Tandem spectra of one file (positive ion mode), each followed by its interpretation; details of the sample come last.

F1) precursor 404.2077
387.1802;9.3 = C22H27O6+
185.0807;5.5 = C9H13O4+
157.0135;7.0 = C6H5O5+
129.0186;26.0 = C5H5O4+
121.0652;49.3 = C8H9O+
119.0494;17.1 = C8H7O+
106.0736;7.0
105.0704;100.0 = C8H9+
93.0703;12.0 = C7H9+
88.1129;11.8
83.0498;6.4 = C5H7O+
69.0342;14.4 = C4H5O+
59.0613;63.9
Interpretation: Likely formula C22H26O6 ([M+NH4]+, ion C22H30NO6+). Estimated probability 0.90. Observed at 123 s.
Ranked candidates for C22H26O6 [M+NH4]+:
Cc1ccc(C2OC3COC(c4ccc(C)cc4)OC3C(C(O)CO)O2)cc1: 47%
Cc1ccc(C2OCC(C(O)C(O)C3COC(c4ccc(C)cc4)O3)O2)cc1: 9%
Cc1ccccc1C1OC2COC(c3ccccc3C)OC2C(C(O)CO)O1: 4%
Cc1ccc(C2OCC(C3OC(c4ccc(C)cc4)OC3C(O)CO)O2)cc1: 3%
none of these: 37%

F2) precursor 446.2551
415.2125;11.7 = C24H31O6+
281.1388;4.3 = C15H21O5+
149.0236;23.9 = C8H5O3+
135.0807;33.2 = C9H11O+
120.0893;6.1
119.0860;100.0 = C9H11+
107.0861;12.5 = C8H11+
69.0344;6.4 = C4H5O+
59.0613;34.4
Interpretation: Likely formula C25H32O6 ([M+NH4]+, ion C25H36NO6+). This scan alone may not settle the call. Estimated probability 0.80. Observed at 123 s.
Ranked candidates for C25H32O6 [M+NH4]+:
Cc1ccc(C2OC(C(O)CO)C3OC(c4ccc(C)c(C)c4)OC(C)C3O2)cc1C: 11%
Cc1ccc(C2OC3COC(c4ccc(C(C)C)cc4)OC3C(C(O)CO)O2)cc1C: 7%
Cc1ccc(C2OCC3OC(c4ccc(C(C)C)cc4)OC(C(O)CO)C3O2)cc1C: 4%
none of these: 78%

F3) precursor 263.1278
263.1279;54.0 = C15H19O4+ precursor
215.2206;30.4
214.2170;92.7
203.1072;25.3 = C13H15O2+
173.0963;23.7 = C12H13O+
157.1015;38.9 = C12H13+
145.1016;36.1 = C11H13+
135.0806;30.5 = C9H11O+
133.0650;100.0 = C9H9O+
119.0859;60.7 = C9H11+
113.0602;77.3 = C6H9O2+
111.0445;43.3 = C6H7O2+
107.0861;25.0 = C8H11+
95.0499;31.0 = C6H7O+
88.0763;32.4
85.0292;43.4 = C4H5O2+
83.0499;51.8 = C5H7O+
69.0342;50.8 = C4H5O+
Interpretation: Likely formula C15H18O4 ([M+H]+, ion C15H19O4+). Estimated probability 0.82. Observed at 128 s.

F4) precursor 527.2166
527.2192;43.2 = C22H41O10P2+ precursor
487.1635;18.5
466.1835;20.4
434.1606;12.9
401.2090;40.2 = C20H34O6P+
245.0934;36.9 = C11H18O4P+
241.0627;18.8 = C11H14O4P+
227.0679;51.4 = C7H16O6P+
189.0312;62.5 = C7H10O4P+
179.0469;12.6 = C6H12O4P+
127.0158;100.0 = C2H8O4P+
119.0859;23.2 = C9H11+
117.0105;12.0
114.1032;13.3
101.0603;12.5 = C5H9O2+
83.0499;53.7 = C5H7O+
59.0613;68.0
57.0708;14.1 = C4H9+
Interpretation: Likely formula C22H40O10P2 ([M+H]+, ion C22H41O10P2+). Estimated probability 0.88. Observed at 134 s.
Ranked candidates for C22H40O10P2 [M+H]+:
COP(=O)(OC)OCC(CO)(CO)COP(=O)(OC)Oc1ccc(C(C)(C)C)cc1C(C)(C)C (in silico): 13%
COP(=O)(OC)OCC(CO)(CO)COP(=O)(OC)Oc1c(C(C)(C)C)cccc1C(C)(C)C (in silico): 4%
none of these: 83%

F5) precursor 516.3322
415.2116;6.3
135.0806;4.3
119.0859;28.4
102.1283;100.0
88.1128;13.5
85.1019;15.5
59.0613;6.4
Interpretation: Formula candidates: C30H46NO6+ (86% of fragment height). Under C30H46NO6+: fragments: 415.2116 C24H31O6+, 135.0806 C9H11O+, 119.0859 C9H11+, 102.1283 C6H16N+, 88.1128 C5H14N+, 85.1019 C6H13+. Observed at 138 s.

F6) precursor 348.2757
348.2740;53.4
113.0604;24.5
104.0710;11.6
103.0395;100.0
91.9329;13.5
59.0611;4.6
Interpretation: Formula candidates: C18H38NO5+ (57% of fragment height). Small ions: 104.0710 C4H10NO2+, 103.0395 C4H7O3+. Observed at 157 s.

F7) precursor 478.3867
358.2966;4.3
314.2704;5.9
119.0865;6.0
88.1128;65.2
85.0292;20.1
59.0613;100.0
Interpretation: Small ions: 119.0865 C9H11+, 88.1128 C5H14N+, 85.0292 C4H5O2+, 59.0613 C2H7N2+. Observed at 158 s.

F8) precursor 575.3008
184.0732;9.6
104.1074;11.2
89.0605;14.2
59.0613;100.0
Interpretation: Small ions: 104.1074 C5H14NO+, 89.0605 C4H9O2+, 59.0613 C2H7N2+. Observed at 181 s.

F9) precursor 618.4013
545.3115;11.5 = C31H45O8+
527.3016;23.6
489.2496;26.8 = C27H37O8+
471.2399;10.1
433.1848;11.2 = C23H29O8+
415.1764;30.2
343.1940;11.1 = C21H27O4+
323.1854;68.8 = C18H27O5+
267.1229;100.0 = C14H19O5+
184.0729;14.2
163.1114;65.3 = C11H15O+
149.0596;10.6 = C9H9O2+
107.0497;39.4 = C7H7O+
104.1076;74.2
102.1281;14.1
91.9288;11.5
83.0500;12.5 = C5H7O+
59.0612;78.6
Interpretation: Tentative composition C35H56NO8+. Estimated probability 0.79. Observed at 182 s.

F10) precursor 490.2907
490.2875;27.7 = C22H46NNaO7P+ precursor
431.2173;24.9 = C19H37NaO7P+
146.9824;10.2 = C2H5NaO4P+
104.1077;52.3 = C5H14NO+
91.9315;18.9
88.1128;100.0 = C5H14N+
86.0971;5.2 = C5H12N+
59.0613;88.1
Interpretation: Tentatively the lipid LPC 14:0 (C22H46NO7P, [M+Na]+). Estimated probability 0.61. Observed at 185 s.

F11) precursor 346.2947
346.2946;8.9 = C19H40NO4+ precursor
318.3019;6.3 = C18H40NO3+
241.2356;10.3
240.2323;100.0 = C15H30NO+
212.2376;5.8 = C14H30N+
91.9323;11.6
72.0451;13.4 = C3H6NO+
Interpretation: Likely formula C19H39NO4 ([M+H]+, ion C19H40NO4+). Estimated probability 0.85. Observed at 192 s.

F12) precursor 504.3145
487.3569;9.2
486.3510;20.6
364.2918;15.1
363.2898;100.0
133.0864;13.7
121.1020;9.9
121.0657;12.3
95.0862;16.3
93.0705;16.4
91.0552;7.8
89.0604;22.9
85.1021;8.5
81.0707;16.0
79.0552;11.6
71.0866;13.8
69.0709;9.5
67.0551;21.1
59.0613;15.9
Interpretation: Small ions: 121.1020 C9H13+, 95.0862 C7H11+, 93.0705 C7H9+, 91.0552 C7H7+, 89.0604 C4H9O2+, 85.1021 C6H13+, 81.0707 C6H9+, 79.0552 C6H7+, 71.0866 C5H11+, 69.0709 C5H9+, 67.0551 C5H7+, 59.0613 C2H7N2+. Often a marker: 89.0604 (polyethylene glycol unit); isomers are possible. Observed at 216 s.

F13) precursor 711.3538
711.3560;16.7 = C35H57N2O9P2+ precursor
274.0914;4.3
91.9356;7.2
91.9293;23.1
59.0613;100.0 = C2H7N2+
Interpretation: Tentative composition C35H57N2O9P2+. This ion alone may not settle the call. Estimated probability 0.59. Observed at 216 s.

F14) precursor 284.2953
284.2952;100.0 = C18H38NO+ precursor
167.8521;0.7
91.9297;1.2
88.0765;10.0 = C4H10NO+
85.1020;0.8 = C6H13+
80.9489;0.7
71.0864;1.5 = C5H11+
70.0660;1.5 = C4H8N+
59.0612;0.8
57.0708;2.6 = C4H9+
Interpretation: Likely formula C18H37NO ([M+H]+, ion C18H38NO+). Estimated probability 0.88. Observed at 218 s.
Ranked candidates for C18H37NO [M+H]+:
4-tetradecylmorpholine, CCCCCCCCCCCCCCN1CCOCC1: 43%
none of these: 57%

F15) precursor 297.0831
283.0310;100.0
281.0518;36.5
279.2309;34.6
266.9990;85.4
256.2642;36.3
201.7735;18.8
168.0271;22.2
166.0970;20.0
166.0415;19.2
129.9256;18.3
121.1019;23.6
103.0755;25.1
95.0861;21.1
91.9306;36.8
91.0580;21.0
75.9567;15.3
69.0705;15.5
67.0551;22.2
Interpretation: Likely metal adduct ion. This scan alone may not settle the call. Estimated probability 0.78. Observed at 242 s.

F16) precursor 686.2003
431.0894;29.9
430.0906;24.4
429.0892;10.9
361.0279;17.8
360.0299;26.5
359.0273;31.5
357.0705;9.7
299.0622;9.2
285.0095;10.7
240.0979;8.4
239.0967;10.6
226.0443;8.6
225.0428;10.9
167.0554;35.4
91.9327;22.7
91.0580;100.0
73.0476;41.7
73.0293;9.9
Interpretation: Likely siloxane background ion. Estimated probability 0.95. Observed at 252 s.

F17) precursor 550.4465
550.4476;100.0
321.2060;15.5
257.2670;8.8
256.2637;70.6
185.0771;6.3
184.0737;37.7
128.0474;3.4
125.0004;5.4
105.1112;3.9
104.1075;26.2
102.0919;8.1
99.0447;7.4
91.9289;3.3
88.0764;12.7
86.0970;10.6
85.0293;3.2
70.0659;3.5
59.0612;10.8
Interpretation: Small ions: 104.1075 C5H14NO+, 88.0764 C4H10NO+, 86.0970 C5H12N+, 59.0612 C2H7N2+. Often a marker: 104.1075 (choline); isomers are possible. Observed at 261 s.

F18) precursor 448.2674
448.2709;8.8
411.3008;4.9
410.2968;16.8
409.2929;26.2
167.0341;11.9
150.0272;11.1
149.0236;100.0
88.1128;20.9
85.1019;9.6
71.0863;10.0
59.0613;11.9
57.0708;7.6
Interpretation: Small ions: 88.1128 C5H14N+, 85.1019 C6H13+, 71.0863 C5H11+, 59.0613 C2H7N2+, 57.0708 C4H9+. Observed at 267 s.

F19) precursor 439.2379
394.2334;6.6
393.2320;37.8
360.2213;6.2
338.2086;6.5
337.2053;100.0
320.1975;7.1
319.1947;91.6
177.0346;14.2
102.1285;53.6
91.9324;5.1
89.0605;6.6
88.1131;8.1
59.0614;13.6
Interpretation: Formula candidates: C29H31N2O2+ (77% of fragment height); C21H35N4O4S+ (80% of fragment height). The first would be C29H30N2O2 as [M+H]+. Under C29H31N2O2+: fragment formulas: 393.2320 C28H29N2+, 102.1285 C6H16N+, 88.1131 C5H14N+, 59.0614 C2H7N2+. Mass differences fit CH2O2 to 393.2320. Observed at 278 s.

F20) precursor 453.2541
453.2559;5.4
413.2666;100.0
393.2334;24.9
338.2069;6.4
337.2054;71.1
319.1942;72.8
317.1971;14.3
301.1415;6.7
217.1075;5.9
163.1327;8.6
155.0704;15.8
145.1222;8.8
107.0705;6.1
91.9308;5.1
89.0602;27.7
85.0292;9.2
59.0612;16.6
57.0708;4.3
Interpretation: Mass differences fit C2H4O2 to 393.2334. Small ions: 163.1327 C8H19O3+, 107.0705 C4H11O3+, 89.0602 C4H9O2+, 85.0292 C4H5O2+, 59.0612 C2H7N2+. Often a marker: 89.0602 (polyethylene glycol unit); isomers are possible. Observed at 279 s.

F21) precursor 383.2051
383.2042;100.0 = C18H32NaO7+ precursor
338.3393;2.2
327.1422;6.7 = C14H24NaO7+
267.1206;2.4 = C12H20NaO5+
164.1035;1.6
135.1178;2.1 = C10H15+
107.0854;1.9 = C8H11+
105.0700;1.8 = C8H9+
103.0761;22.9 = C5H11O2+ (piece *C(=O)OCCCC)
95.0862;6.4 = C7H11+
93.0707;1.6 = C7H9+
91.9294;9.7
87.0447;3.4 = C4H7O2+
83.0861;2.3 = C6H11+
81.0705;11.5 = C6H9+
59.0612;6.3
59.0500;7.5 = C3H7O+
57.0708;2.1 = C4H9+ (piece *CCCC)
Interpretation: Likely Tributyl citrate, CCCCOC(=O)CC(O)(CC(=O)OCCCC)C(=O)OCCCC (C18H32O7, [M+Na]+). Class: Carboxylic acids and derivatives. This ion alone may not settle the call. Estimated probability 0.71. Observed at 280 s.

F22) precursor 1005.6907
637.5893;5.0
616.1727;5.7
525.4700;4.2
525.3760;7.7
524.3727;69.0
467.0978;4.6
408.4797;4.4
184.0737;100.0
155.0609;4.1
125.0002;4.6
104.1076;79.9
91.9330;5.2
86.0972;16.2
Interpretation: Small ions: 104.1076 C5H14NO+, 86.0972 C5H12N+. Often a marker: 104.1076 (choline); isomers are possible. Observed at 312 s.

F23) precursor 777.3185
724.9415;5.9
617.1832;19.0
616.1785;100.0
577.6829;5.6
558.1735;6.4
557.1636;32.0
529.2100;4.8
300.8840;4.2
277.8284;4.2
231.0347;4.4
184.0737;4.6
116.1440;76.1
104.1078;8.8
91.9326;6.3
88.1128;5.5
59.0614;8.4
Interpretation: Small ions: 116.1440 C7H18N+, 104.1078 C5H14NO+, 88.1128 C5H14N+, 59.0614 C2H7N2+. Observed at 317 s.

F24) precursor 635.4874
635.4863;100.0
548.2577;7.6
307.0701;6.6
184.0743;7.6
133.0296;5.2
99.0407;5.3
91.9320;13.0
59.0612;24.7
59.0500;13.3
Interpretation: Small ions: 59.0612 C2H7N2+, 59.0500 C3H7O+. Observed at 346 s.

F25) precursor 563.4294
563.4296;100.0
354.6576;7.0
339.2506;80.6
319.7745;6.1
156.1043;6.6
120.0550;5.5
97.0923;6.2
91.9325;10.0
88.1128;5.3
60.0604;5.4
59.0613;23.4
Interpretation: Small ions: 88.1128 C5H14N+, 59.0613 C2H7N2+. Observed at 357 s.

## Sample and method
Sample origin: Homo sapiens
Instrument: Q-Exactive
Study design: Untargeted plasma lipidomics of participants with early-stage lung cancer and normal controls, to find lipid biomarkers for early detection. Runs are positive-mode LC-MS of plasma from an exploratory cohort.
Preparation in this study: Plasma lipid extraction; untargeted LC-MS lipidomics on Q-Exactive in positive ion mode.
Clinical group: early-stage lung cancer
Material: plasma
Method: positive mode LC-MS, Q-Exactive
Dataset: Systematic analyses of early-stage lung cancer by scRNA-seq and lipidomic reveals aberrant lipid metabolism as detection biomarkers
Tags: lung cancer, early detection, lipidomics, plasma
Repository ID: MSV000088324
